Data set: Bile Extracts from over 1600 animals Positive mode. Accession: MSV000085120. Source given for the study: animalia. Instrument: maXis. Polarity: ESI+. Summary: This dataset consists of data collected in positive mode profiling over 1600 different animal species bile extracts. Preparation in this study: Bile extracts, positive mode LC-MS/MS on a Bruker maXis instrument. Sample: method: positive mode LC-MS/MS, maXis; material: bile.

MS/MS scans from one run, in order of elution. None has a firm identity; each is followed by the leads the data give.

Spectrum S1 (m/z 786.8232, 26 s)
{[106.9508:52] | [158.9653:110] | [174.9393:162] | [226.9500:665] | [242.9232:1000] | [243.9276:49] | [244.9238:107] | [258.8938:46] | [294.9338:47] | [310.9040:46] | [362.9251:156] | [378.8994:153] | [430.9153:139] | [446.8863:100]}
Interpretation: Reads as salt cluster ion (C11H7O18F6Na9K+). (p = 0.91)

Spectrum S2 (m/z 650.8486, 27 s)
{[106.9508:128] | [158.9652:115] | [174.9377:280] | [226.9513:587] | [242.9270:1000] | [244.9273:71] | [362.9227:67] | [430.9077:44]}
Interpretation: Reads as inorganic or metal-containing ion. (p = 0.80)

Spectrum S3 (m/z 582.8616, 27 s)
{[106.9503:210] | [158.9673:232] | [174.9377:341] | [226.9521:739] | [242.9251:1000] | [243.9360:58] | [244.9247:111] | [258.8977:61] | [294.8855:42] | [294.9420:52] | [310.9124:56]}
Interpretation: Reads as inorganic or metal-containing ion. (p = 0.80)

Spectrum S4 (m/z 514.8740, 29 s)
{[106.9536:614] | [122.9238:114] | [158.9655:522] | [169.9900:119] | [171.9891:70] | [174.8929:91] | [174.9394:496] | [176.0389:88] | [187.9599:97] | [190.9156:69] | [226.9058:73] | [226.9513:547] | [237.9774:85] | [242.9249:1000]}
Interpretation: Reads as inorganic or metal-containing ion. (p = 0.80)

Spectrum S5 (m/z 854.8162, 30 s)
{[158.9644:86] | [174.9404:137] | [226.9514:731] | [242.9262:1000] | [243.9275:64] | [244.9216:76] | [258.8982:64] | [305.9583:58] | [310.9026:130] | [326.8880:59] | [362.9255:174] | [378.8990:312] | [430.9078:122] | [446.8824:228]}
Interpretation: Reads as salt cluster ion (C12H8O20F6Na10K+). (p = 0.86)

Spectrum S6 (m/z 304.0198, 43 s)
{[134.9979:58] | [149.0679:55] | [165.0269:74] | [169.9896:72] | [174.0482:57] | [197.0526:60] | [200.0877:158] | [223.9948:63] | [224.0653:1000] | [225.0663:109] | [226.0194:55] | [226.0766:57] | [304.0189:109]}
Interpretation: Precursor loses SO3 to 224.0653. Candidate ion formulas, none certain: C10H13F2KNO3S+ 0.09.

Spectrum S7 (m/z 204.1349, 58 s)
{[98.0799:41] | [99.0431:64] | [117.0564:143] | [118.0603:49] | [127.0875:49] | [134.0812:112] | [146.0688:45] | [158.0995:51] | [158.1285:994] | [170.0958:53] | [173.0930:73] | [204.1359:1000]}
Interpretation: Ion C8H18N3O3+, likely [M+H]+ of C8H17N3O3; structure open. (p = 0.79).
Assigned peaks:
  204.1359: C8H18N3O3+ precursor
  173.0930: C7H13N2O3+ (loss of CH5N)
  158.1285: C7H16N3O+ (loss of CH2O2)
  134.0812: C5H12NO3+ (loss of C3H6N2)
  127.0875: C6H11N2O+ (loss of C2H7NO2)
  117.0564: C8H7N+•
Possible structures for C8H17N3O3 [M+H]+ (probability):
  14% CN=C(NC)NCCCC(O)C(=O)O (in silico)
  86% something else

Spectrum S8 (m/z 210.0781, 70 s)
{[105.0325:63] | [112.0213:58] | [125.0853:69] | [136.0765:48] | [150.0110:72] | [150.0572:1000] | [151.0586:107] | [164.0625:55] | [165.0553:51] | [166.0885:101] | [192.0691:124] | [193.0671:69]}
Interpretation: Precursor loses H2O to 192.0691, CO2 to 166.0885, C2H4O2 to 150.0572. Candidate ion formulas, none certain: C7H16NO4S+ 0.70. The first would be C7H15NO4S as [M+H]+. Assuming C7H16NO4S+: assigned ions: 192.0691 C7H14NO3S+, 166.0885 C6H16NO2S+, 150.0572 C5H12NO2S+, 112.0213 C5H6NS+, 105.0325 C7H5O+.
